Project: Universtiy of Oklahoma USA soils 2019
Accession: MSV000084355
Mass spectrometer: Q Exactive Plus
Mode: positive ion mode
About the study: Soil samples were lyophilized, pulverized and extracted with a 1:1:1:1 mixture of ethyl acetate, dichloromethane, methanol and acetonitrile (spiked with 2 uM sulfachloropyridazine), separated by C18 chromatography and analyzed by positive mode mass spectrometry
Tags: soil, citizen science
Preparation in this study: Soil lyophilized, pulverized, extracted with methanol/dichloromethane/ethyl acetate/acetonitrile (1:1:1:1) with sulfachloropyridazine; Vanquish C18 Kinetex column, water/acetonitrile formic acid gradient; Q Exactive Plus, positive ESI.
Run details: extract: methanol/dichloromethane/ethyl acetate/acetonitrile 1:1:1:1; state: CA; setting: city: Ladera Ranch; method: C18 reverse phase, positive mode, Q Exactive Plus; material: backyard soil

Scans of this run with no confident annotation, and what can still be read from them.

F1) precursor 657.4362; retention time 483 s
strong (>30%): 107.049 [C7H7O+ hydroxybenzyl] 163.112 [C11H15O+] 267.122 [C14H19O5+] 323.185 [C18H27O5+]
medium (5-30%): 71.050 [C4H7O+] 83.050 [C5H7O+] 101.060 [C5H9O2+] 147.080 [C10H11O+] 149.060 [C9H9O2+] 161.081 [C7H13O4+] 219.174 [C15H23O+ (piece *Cc1cc(C(C)(C)C)c(O)c(C(C)(C)C)c1)] 415.175 [C23H27O7+] 433.185 [C23H29O8+] 471.238 [C27H35O7+ (loss of C12H26O)] 489.247 527.299
weak (<5%): 55.055 57.071 159.081 203.144 205.122 249.811 336.982 341.088 351.092 379.246 400.825
Assignment: [M+H]+ of C39H60O8, probably CC(C)(C)c1cc(CCC(=O)OCC(CO)(CO)COC(=O)CCc2cc(C(C)(C)C)c(O)c(C(C)(C)C)c2)cc(C(C)(C)C)c1O. Likely class: Benzene and substituted derivatives. (p = 0.72).
Candidates for C39H60O8 [M+H]+, with the chance of each: 0.72 CC(C)(C)c1cc(CCC(=O)OCC(CO)(CO)COC(=O)CCc2cc(C(C)(C)C)c(O)c(C(C)(C)C)c2)cc(C(C)(C)C)c1O; 0.28 not listed

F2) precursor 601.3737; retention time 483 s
strong (>30%): 107.049 [C7H7O+] 163.112 [C11H15O+] 267.122 323.185
medium (5-30%): 71.049 [C4H7O+] 83.050 [C5H7O+] 101.060 [C5H9O2+] 147.081 [C10H11O+] 149.059 [C9H9O2+] 159.080 [C11H11O+] 161.081 [C7H13O4+] 219.174 415.175 [C23H27O7+ (loss of C12H26O)] 433.184 471.236 527.300 [C31H43O7+ (loss of C4H10O)]
weak (<5%): 57.071 121.065 203.143
Assignment: Tentative composition C35H53O8+. (p = 0.63).
Candidates for C35H52O8 [M+H]+, with the chance of each: 0.16 CC(C)(C)c1cc(CCC(=O)OCC(CO)(CO)COC(=O)CCc2cc(C(C)(C)C)c(O)c(C(C)(C)C)c2)ccc1O (in silico); 0.84 not listed

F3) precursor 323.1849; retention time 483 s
strong (>30%): 163.112 [C11H15O+ (loss of C7H12O4)] 323.185 [C18H27O5+ (precursor)]
medium (5-30%): 71.050 [C4H7O+] 83.050 [C5H7O+] 107.049 [C7H7O+] 147.080 [C10H11O+ (loss of C8H16O4)] 149.060 [C9H9O2+ (loss of C9H18O3)] 161.081 [C7H13O4+ (loss of C11H14O)]
weak (<5%): 57.071 101.060 [C5H9O2+]
Assignment: Tentative composition C18H27O5+. (p = 0.60).
Candidates for C18H26O5 [M+H]+, with the chance of each: 0.14 CC(C)(C)c1cc(CCC(=O)OCC2(CO)COC2)ccc1O (in silico); 0.86 not listed

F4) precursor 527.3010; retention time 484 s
strong (>30%): 163.112 [C11H15O+] 527.300 [C31H43O7+ (precursor)]
medium (5-30%): 83.050 [C5H7O+] 147.080 [C10H11O+] 149.060 [C9H9O2+]
weak (<5%): 107.049 119.049 159.080 205.122
Assignment: Tentative composition C31H43O7+. This ion alone may not settle the call. (p = 0.86)

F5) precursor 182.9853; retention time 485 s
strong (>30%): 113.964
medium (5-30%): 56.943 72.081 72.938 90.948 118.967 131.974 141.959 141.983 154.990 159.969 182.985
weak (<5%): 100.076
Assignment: Likely inorganic or metal-containing ion. (p = 0.80)

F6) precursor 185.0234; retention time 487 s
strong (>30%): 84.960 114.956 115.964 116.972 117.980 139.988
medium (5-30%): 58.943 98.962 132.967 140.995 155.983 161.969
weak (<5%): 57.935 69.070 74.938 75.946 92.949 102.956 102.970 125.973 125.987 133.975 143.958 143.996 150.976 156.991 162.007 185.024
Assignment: Likely inorganic or metal-containing ion. (p = 0.80)

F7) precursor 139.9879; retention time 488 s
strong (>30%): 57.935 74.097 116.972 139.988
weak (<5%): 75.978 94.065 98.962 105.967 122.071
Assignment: Likely inorganic or metal-containing ion. A better scan would help confirm this. (p = 0.78)

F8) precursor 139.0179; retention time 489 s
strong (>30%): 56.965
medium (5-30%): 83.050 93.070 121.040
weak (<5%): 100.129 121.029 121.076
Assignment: Probably not a sample metabolite as such: calcium adduct ion, CaC4H7N2O+. A better scan would help confirm this. (p = 0.90)

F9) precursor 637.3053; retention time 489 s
strong (>30%): 57.071 [C4H9+] 83.050 [C5H7O+] 147.117 [C11H15+] 337.023 581.242 [C29H43O8P2+ (loss of C4H8)] 637.305 [C33H51O8P2+ (precursor)]
medium (5-30%): 55.055 [C4H7+] 65.039 [C5H5+] 91.055 [C7H7+] 98.984 [H4O4P+] 105.070 [C8H9+] 119.086 [C9H11+] 141.070 [C11H9+] 151.015 [C4H8O4P+] 159.080 175.015 [C6H8O4P+] 227.046 [C10H12O4P+] 239.046 393.086 [C15H23O8P2+] 413.055 [C17H19O8P2+] 469.114 525.181 [C25H35O8P2+ (loss of C8H16)]
weak (<5%): 115.055 117.070 129.070 133.101 161.133 [C12H17+] 163.015
Assignment: Tentative composition C33H51O8P2+. (p = 0.66).
Candidates for C33H50O8P2 [M+H]+, with the chance of each: 0.49 CC(C)(C)c1ccc(OP2(=O)OCC3(CO2)COP(=O)(Oc2ccc(C(C)(C)C)cc2C(C)(C)C)OC3)c(C(C)(C)C)c1; 0.51 not listed

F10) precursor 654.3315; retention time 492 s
strong (>30%): 57.071 [C4H9+] 83.050 [C5H7O+] 147.117 [C11H15+] 337.023 [C11H15O8P2+] 393.084 581.244 [C29H43O8P2+ (loss of C4H11N)] 637.302
medium (5-30%): 91.055 [C7H7+] 151.014 239.045 [C4H17O7P2+] 469.116 525.178 536.149
weak (<5%): 249.219
Assignment: Tentative composition C33H54NO8P2+. (p = 0.79)

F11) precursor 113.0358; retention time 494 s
strong (>30%): 70.029 [C3H4NO+ (loss of HNCO)] 113.035 [C4H5N2O2+ (precursor)]
medium (5-30%): 69.034 86.061 90.001 96.008 [C4H2NO2+ (loss of NH3)] 99.006
weak (<5%): 55.018 58.066 59.050 59.061 67.055 68.050 95.024 [C4H3N2O+ (loss of H2O)] 95.061 96.045 98.007 101.011
Assignment: Tentatively Uracil, O=c1cc[nH]c(=O)[nH]1 (C4H4N2O2, [M+H]+). (p = 0.52).
Candidates for C4H4N2O2 [M+H]+, with the chance of each: 0.52 Uracil, O=c1cc[nH]c(=O)[nH]1; 0.48 not listed

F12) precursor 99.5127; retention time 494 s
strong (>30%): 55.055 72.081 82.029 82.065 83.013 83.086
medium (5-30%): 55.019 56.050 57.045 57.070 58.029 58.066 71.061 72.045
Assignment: Formula: undetermined. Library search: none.

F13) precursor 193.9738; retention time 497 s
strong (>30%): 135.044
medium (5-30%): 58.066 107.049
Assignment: Formula: undetermined. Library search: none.

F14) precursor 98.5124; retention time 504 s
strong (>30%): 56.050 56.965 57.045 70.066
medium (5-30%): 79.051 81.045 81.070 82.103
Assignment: Formula: undetermined. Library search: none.

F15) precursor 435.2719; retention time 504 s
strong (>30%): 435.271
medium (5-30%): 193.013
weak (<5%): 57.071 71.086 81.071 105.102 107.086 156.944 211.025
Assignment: Low-mass fragments fit 107.086 C8H11+, 105.102 C4H13N2O+, 71.086 C5H11+. Candidate ion formulas, none certain: C23H40NaO6+ (63% of fragment height). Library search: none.

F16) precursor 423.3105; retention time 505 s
strong (>30%): 209.117 [C12H17O3+] 237.112 [C13H17O4+ (loss of C12H26O)]
medium (5-30%): 57.071 [C4H9+] 71.067 71.086 [C5H11+] 81.070 [C6H9+] 111.044 [C6H7O2+] 153.054 [C8H9O3+] 181.123 [C11H17O2+] 191.106 [C12H15O2+] 255.122 293.175 [C17H25O4+ (loss of C8H18O)] 367.247
weak (<5%): 69.070 71.070 83.050 [C5H7O+] 83.086 93.070 95.086 [C7H11+] 97.065 107.086 109.101 [C8H13+] 119.085 121.101 145.101 166.179 201.163 209.137
Assignment: Ion C25H43O5+, likely [M+H]+ of C25H42O5; structure open. (p = 0.84)

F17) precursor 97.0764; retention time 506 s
strong (>30%): 97.076 [C5H9N2+ (precursor)]
medium (5-30%): 56.050 [C3H6N+ (loss of C2H3N)] 69.935
weak (<5%): 53.039 [C4H5+ (loss of CH4N2)] 69.045 [C3H5N2+ (loss of C2H4)] 69.931 70.066 [C4H8N+ (loss of HCN)]
Assignment: Tentative composition C5H9N2+. (p = 0.81)

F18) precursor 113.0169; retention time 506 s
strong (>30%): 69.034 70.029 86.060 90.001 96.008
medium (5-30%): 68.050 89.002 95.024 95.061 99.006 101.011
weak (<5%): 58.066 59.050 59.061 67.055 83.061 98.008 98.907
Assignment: Formula: undetermined. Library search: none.

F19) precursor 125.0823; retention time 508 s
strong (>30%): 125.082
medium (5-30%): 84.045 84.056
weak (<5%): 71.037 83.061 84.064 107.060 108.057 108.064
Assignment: Low-mass fragments fit 84.056 C3H6N3+, 84.045 C4H6NO+, 83.061 C4H7N2+. Possible markers: 84.045 (glutamate or glutamine fragment). Formula: undetermined. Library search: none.
